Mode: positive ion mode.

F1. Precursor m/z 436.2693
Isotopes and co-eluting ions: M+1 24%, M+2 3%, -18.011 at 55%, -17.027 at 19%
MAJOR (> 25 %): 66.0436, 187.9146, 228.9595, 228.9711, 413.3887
Best ion formula, uncertain: C24H38NO6+. This scan alone may not settle the call. Much of the strong signal is not assigned to this ion. Eluted at 13.0 min. CE 23.

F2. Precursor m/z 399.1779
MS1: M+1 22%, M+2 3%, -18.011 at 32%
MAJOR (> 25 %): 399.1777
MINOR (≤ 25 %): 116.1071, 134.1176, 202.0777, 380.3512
Best ion formula, uncertain: C21H28NaO6+. Another ion of the same compound would help confirm this. Eluted at 13.0 min. CE 23.

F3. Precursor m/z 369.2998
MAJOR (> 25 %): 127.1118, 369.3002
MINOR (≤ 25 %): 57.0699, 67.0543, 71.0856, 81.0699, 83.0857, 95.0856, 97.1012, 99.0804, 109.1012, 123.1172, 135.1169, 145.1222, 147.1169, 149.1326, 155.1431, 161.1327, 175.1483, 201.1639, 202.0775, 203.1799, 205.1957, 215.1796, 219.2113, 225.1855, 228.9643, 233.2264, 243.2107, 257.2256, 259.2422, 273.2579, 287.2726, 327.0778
Best ion formula, uncertain: C22H41O4+. The spectrum may be mixed. Eluted at 13.0 min. CE 23.
Annotated peaks: 57.0699 C4H9+; 67.0543 C5H7+; 71.0856 C5H11+; 81.0699 C6H9+; 83.0857 C6H11+; 95.0856 C7H11+; 99.0804 C6H11O+; 109.1012 C8H13+; 127.1118 C8H15O+; 135.1169 C10H15+; 147.1169 C11H15+; 149.1326 C11H17+; 155.1431 C10H19O+; 161.1327 C12H17+; 175.1483 C13H19+; 225.1855 C14H25O2+; 369.3002 C22H41O4+ precursor

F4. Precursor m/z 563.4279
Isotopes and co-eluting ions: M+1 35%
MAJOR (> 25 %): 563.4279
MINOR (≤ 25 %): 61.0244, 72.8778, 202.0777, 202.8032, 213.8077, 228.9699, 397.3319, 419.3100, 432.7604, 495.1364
Ion formula C32H60NaO6+; adduct and structure open. Another ion of the same compound would help confirm this. Eluted at 13.0 min. CE 23.

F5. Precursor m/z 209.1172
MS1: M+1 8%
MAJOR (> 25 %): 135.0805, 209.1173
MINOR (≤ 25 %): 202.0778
Likely formula C12H16O3 ([M+H]+, ion C12H17O3+). Eluted at 13.0 min. CE 23.
Annotated peaks: 135.0805 C9H11O+; 209.1173 C12H17O3+ precursor

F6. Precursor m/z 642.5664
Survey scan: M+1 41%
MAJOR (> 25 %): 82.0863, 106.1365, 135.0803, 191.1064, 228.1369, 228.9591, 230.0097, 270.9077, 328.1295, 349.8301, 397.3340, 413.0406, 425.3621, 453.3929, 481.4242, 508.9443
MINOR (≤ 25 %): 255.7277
Best ion formula, uncertain: C38H76NO6+. Eluted at 13.0 min. CE 23.

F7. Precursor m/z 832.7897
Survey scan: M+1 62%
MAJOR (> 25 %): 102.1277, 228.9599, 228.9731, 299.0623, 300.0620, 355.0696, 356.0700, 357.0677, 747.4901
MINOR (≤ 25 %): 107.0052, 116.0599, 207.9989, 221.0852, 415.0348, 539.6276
Reads as siloxane background ion. This scan alone may not settle the call. Eluted at 13.1 min. CE 23.

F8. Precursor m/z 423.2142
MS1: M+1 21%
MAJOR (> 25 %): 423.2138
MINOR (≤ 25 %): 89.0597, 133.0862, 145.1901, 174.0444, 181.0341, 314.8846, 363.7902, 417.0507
Best ion formula, uncertain: C24H32NaO5+. Another ion of the same compound would help confirm this. Eluted at 13.1 min. CE 23.

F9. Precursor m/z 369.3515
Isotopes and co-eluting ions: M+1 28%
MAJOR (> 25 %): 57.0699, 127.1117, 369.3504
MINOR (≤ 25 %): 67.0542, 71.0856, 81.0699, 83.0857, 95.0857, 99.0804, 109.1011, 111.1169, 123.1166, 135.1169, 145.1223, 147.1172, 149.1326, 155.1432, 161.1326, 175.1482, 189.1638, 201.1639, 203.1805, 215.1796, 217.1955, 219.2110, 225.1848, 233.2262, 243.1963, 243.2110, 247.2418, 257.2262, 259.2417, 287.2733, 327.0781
Ion formula C27H45+; adduct and structure open. This scan alone may not settle the call. Eluted at 13.1 min. CE 23.
Chance of each structure: Cholesterol, CC(C)CCCC(C)C1CCC2C3CC=C4CC(O)CCC4(C)C3CCC12C as [M+H-H2O]+: 0.36; 5-beta-cholestan-3-beta,6-beta-diol, CC(C)CCCC(C)C1CCC2C3CC(O)C4CC(O)CCC4(C)C3CCC12C as [M+H-2H2O]+: 0.08; 5beta-cholestane-3alpha,7alpha-diol, CC(C)CCCC(C)C1CCC2C3C(O)CC4CC(O)CCC4(C)C3CCC12C as [M+H-2H2O]+: 0.03; CCCCCCC(C)C1CCC2C3CC=C4CC(O)CCC4(C)C3CCC12C as [M+H-H2O]+: 0.03; CC(CCC(C)(C)C)C1CCC2C3CC=C4CC(O)CCC4(C)C3CCC12C as [M+H-H2O]+: 0.03; other: 0.47
Annotated peaks: 57.0699 C4H9+; 67.0542 C5H7+; 71.0856 C5H11+; 81.0699 C6H9+; 95.0857 C7H11+; 109.1011 C8H13+; 135.1169 C10H15+; 147.1172 C11H15+; 161.1326 C12H17+; 175.1482 C13H19+; 189.1638 C14H21+; 215.1796 C16H23+; 243.2110 C18H27+; 259.2417 C19H31+; 287.2733 C21H35+; 369.3504 C27H45+ precursor

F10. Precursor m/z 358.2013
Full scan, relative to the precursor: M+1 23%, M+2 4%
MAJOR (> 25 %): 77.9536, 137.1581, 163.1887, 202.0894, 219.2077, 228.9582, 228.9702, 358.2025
Best ion formula, uncertain: C21H28NO4+. This scan alone may not settle the call. Eluted at 13.1 min. CE 23.

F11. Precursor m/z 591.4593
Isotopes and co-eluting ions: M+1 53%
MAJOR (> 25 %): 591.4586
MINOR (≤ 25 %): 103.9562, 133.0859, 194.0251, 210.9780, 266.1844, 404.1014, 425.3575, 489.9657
Ion formula C34H64NaO6+; adduct and structure open. Another ion of the same compound would help confirm this. Eluted at 13.1 min. CE 23.

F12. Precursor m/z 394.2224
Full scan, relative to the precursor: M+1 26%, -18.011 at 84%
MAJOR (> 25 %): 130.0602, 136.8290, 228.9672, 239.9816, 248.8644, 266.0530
Best ion formula, uncertain: C21H32NO6+. This scan alone may not settle the call. Eluted at 13.1 min. CE 23.

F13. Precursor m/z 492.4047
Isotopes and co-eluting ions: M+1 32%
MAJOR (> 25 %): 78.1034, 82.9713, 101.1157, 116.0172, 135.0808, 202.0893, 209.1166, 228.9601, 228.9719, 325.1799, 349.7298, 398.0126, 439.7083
Best ion formula, uncertain: C30H54NO4+. This scan alone may not settle the call. Much of the strong signal is not assigned to this ion. Eluted at 13.1 min. CE 23.

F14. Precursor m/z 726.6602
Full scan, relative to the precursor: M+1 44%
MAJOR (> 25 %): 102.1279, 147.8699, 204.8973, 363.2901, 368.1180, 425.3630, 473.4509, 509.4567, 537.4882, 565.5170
Ion formula C44H88NO6+; adduct and structure open. Likely class: Glycerolipids. Eluted at 13.1 min. CE 23.
Annotated peaks: 363.2901 C23H39O3+; 425.3630 C26H49O4+; 509.4567 C32H61O4+; 537.4882 C34H65O4+

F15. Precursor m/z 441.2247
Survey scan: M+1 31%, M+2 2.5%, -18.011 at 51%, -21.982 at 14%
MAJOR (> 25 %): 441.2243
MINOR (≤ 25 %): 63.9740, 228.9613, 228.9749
Best ion formula, uncertain: C24H34NaO6+. Another ion of the same compound would help confirm this. Eluted at 13.1 min. CE 23.

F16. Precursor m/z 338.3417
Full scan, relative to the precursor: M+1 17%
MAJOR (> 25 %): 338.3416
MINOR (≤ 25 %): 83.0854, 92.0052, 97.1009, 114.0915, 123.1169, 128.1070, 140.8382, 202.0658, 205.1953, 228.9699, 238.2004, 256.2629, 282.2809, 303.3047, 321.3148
A weak lead: FA 22:1 amide, C22H43NO, [M+H]+. Eluted at 13.1 min. CE 23.
Annotated peaks: 83.0854 C6H11+; 97.1009 C7H13+; 114.0915 C6H12NO+; 123.1169 C9H15+; 128.1070 C7H14NO+; 256.2629 C16H34NO+; 303.3047 C22H39+; 321.3148 C22H41O+; 338.3416 C22H44NO+ precursor

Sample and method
Species: Homo sapiens
MS platform: Thermo Orbitrap Exploris 240
Sample: strain: HFF-hTERT fibroblasts; material: cultured fibroblast cells; time: 24 hours post infection; treatment: HCMV infection (TB40/E-GFP); chromatography: Reversed phase; Phenomenex Kinetex C18 (100 x 2.1mm,2.6um); sample source: Primary human fibroblast cells (HFF)
Study: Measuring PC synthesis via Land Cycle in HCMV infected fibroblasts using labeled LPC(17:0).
